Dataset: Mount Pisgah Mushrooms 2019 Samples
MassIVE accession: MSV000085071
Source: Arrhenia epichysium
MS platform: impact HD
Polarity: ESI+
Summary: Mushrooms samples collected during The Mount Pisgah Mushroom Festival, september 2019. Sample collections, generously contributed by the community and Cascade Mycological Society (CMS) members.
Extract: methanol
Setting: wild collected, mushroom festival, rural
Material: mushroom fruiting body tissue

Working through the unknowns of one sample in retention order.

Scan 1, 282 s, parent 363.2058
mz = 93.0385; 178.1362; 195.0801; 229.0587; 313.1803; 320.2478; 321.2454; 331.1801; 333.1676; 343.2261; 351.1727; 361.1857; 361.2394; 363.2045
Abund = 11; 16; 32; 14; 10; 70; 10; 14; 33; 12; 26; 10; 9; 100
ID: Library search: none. No confident formula. Mass differences fit CH4O to 331.1801.

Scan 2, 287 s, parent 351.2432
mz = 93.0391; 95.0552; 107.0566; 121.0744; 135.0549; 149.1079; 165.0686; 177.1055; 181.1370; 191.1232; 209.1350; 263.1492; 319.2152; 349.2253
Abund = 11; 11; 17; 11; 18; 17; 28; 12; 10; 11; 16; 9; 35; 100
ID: Ion formula probably C23H31N2O+. A better scan would help confirm this.

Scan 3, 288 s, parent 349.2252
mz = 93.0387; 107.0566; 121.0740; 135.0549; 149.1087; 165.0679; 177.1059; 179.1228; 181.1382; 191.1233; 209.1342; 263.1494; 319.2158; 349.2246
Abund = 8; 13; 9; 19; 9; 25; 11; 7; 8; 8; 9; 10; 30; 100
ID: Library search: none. No confident formula.

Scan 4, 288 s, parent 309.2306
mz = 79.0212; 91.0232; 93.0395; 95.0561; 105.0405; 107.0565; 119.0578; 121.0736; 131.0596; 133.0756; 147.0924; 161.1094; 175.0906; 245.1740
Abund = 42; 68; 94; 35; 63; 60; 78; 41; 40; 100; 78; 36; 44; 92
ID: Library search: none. No confident formula. By mass alone: 133.0756 C8H9N2+, 131.0596 C8H7N2+.

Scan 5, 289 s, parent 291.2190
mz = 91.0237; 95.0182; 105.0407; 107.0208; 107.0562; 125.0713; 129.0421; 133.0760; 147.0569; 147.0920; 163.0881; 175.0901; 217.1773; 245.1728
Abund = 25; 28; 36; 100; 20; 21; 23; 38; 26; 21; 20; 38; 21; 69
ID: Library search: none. No confident formula. By mass alone: 147.0920 C9H11N2+, 133.0760 C8H9N2+, 125.0713 C6H9N2O+.

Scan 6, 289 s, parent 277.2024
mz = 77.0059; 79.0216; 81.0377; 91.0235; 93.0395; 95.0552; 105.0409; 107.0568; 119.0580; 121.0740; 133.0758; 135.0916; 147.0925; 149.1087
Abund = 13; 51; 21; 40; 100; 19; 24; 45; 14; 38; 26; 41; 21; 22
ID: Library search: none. No confident formula. By mass alone: 135.0916 C8H11N2+, 133.0758 C8H9N2+.

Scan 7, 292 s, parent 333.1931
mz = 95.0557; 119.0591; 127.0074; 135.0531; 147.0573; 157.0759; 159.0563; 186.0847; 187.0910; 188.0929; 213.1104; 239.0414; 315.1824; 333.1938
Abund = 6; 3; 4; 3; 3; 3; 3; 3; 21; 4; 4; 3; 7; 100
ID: Ion formula probably C17H25N4O3+. A better scan would help confirm this.

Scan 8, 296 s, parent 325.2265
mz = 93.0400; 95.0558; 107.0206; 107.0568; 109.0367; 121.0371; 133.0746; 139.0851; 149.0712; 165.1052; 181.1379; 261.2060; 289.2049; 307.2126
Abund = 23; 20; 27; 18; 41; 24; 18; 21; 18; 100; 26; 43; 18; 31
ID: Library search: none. No confident formula. Mass differences fit 2 H2O to 289.2049.

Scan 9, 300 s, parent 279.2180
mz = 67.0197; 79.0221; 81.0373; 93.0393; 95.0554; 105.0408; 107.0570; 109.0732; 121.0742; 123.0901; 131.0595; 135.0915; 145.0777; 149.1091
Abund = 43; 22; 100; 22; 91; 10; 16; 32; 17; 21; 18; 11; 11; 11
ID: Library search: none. No confident formula. By mass alone: 135.0915 C8H11N2+.

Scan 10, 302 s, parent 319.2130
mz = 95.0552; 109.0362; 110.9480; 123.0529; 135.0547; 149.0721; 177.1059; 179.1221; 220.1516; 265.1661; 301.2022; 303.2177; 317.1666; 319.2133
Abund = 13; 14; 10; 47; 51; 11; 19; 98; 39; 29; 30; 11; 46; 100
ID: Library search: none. No confident formula. Mass differences fit H2O to 301.2022.

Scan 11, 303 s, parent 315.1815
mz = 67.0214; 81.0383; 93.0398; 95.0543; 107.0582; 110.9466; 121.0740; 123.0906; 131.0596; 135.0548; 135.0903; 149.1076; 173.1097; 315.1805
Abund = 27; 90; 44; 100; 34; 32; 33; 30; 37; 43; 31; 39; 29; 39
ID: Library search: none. No confident formula. By mass alone: 149.1076 C9H13N2+, 131.0596 C8H7N2+.

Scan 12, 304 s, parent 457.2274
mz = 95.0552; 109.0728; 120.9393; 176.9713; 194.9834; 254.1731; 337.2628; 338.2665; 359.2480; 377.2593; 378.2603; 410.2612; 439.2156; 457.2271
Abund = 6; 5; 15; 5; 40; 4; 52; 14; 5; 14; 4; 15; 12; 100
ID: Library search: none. No confident formula. Mass differences fit H2O to 439.2156, HPO3 to 377.2593.

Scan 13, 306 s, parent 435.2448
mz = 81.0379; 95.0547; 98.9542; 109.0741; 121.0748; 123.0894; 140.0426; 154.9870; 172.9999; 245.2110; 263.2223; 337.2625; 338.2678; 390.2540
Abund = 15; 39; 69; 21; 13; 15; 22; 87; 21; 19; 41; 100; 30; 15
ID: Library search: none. No confident formula.

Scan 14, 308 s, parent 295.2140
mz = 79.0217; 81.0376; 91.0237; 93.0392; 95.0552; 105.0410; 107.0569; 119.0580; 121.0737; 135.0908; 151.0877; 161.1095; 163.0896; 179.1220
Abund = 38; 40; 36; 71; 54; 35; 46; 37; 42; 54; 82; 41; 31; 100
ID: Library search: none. No confident formula. By mass alone: 135.0908 C8H11N2+.

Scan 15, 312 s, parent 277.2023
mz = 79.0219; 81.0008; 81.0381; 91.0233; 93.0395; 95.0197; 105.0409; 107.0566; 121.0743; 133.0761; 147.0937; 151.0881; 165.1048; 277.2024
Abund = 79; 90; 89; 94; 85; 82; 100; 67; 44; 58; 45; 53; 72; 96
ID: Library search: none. No confident formula. By mass alone: 133.0761 C8H9N2+.

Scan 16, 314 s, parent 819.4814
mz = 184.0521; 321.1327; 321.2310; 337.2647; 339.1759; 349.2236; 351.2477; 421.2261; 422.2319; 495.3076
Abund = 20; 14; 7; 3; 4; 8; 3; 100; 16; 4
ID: The ion is C36H78NaO14P2+. A better scan would help confirm this.
Structure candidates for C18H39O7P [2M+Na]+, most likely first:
  Tri(butoxyethyl)phosphate, CCCCOCCOP(=O)(OCCOCCCC)OCCOCCCC (0.30)
  not listed (0.70)
Peak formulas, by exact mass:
  184.0521 C12H8O2+•
  321.1327 C17H21O6+
  349.2236 C17H33O7+

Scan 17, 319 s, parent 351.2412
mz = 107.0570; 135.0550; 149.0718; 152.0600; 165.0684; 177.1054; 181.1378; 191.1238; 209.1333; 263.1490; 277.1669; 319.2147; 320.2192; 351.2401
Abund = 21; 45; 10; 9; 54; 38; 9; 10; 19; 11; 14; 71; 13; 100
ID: Ion formula probably C21H32N2NaO+. Another ion of the same compound would help confirm this.
Peak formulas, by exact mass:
  107.0570 C4H8N2Na+
  135.0550 C7H7N2O+
  149.0718 C8H9N2O+
  209.1333 C16H17+ (C5H15N2NaO lost)
  277.1669 C17H22N2Na+ (C4H10O lost)
  319.2147 C20H28N2Na+ (CH4O lost)
  351.2401 C21H32N2NaO+ precursor

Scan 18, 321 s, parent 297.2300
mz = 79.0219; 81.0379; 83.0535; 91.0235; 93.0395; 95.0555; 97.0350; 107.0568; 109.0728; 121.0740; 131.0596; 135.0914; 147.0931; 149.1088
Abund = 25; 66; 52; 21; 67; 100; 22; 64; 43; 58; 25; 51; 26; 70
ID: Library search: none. No confident formula. By mass alone: 135.0914 C8H11N2+, 131.0596 C8H7N2+.

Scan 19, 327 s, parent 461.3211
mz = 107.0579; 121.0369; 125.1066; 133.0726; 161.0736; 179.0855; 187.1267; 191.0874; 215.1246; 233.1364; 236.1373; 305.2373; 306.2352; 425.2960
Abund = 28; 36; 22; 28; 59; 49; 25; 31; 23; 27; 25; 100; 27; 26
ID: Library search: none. No confident formula. By mass alone: 125.1066 C7H13N2+.

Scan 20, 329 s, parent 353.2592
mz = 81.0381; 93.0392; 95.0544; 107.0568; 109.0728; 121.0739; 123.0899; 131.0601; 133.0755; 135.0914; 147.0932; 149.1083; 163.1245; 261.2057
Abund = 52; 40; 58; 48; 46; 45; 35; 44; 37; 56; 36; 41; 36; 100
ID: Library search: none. No confident formula. By mass alone: 135.0914 C8H11N2+, 133.0755 C8H9N2+, 131.0601 C8H7N2+.

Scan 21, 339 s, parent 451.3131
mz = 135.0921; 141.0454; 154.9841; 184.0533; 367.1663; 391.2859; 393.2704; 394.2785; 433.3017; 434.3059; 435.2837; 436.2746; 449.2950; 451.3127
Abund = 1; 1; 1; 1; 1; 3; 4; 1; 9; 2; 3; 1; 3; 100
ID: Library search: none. No confident formula. Mass differences fit H2O to 433.3017. By mass alone: 135.0921 C8H11N2+.

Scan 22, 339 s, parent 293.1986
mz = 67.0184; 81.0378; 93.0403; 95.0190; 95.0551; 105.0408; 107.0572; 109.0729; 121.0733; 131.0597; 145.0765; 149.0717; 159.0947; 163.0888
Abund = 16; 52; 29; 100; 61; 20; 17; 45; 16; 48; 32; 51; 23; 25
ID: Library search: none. No confident formula. By mass alone: 131.0597 C8H7N2+, 67.0184 C4H3O+.

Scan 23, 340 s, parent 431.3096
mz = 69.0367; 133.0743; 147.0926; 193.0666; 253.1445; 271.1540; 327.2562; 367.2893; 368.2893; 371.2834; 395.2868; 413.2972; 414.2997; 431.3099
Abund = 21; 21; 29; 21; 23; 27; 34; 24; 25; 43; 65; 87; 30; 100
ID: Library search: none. No confident formula. Mass differences fit H2O to 413.2972, 2 H2O to 395.2868.

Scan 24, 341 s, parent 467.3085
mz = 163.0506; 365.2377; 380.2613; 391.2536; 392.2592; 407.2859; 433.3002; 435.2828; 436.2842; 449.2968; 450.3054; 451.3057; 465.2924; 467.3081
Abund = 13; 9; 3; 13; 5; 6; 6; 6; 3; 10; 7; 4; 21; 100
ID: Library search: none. No confident formula. Mass differences fit H2O to 449.2968, CH4O to 435.2828, C2H4O2 to 407.2859.

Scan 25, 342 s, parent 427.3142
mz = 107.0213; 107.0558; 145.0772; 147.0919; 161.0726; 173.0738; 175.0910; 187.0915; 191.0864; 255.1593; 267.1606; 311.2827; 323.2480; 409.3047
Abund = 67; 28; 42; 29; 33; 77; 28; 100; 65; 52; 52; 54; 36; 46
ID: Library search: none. No confident formula. By mass alone: 147.0919 C9H11N2+.

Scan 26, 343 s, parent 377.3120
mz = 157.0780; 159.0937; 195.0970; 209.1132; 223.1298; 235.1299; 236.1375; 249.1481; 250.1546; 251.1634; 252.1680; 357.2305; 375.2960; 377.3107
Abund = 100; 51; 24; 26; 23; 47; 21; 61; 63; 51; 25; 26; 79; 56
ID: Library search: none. No confident formula.

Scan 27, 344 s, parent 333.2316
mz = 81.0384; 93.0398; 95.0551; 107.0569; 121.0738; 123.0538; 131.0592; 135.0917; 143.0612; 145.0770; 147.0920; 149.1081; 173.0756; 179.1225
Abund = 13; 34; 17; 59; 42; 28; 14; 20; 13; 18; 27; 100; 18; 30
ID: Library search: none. No confident formula. By mass alone: 147.0920 C9H11N2+, 135.0917 C8H11N2+.

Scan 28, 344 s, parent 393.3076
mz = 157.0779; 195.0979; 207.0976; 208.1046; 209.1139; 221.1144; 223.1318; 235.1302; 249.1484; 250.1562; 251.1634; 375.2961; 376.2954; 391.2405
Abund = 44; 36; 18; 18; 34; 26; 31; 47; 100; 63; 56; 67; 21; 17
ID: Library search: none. No confident formula. Mass differences fit H2O to 375.2961.

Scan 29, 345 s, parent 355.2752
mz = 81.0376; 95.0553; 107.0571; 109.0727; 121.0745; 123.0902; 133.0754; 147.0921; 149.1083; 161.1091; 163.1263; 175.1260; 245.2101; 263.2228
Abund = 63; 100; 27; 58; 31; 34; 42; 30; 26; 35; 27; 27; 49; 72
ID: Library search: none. No confident formula. By mass alone: 147.0921 C9H11N2+, 133.0754 C8H9N2+.
